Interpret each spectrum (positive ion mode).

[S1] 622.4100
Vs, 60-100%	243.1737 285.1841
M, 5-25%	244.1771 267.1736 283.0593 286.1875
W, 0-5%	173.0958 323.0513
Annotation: Not annotated. Observed at 2623 s.

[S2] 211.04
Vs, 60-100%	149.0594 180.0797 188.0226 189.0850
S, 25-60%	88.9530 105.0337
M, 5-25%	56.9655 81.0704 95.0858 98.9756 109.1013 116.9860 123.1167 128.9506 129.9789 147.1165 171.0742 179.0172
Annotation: Unassigned. Observed at 2623 s.

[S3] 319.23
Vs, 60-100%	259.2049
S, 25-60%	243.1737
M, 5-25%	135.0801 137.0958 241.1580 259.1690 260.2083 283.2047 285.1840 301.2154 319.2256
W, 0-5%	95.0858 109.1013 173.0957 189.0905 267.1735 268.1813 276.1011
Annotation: Probably not a sample metabolite as such: calcium adduct ion, CaC17H36ONa+. Estimated probability 0.53. Observed at 2623 s.

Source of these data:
Organism or sample type: Aspergillus wentii
Mass spectrometer: Q Exactive
Study: FAC-MS A terreus
Keywords: FAC-MS
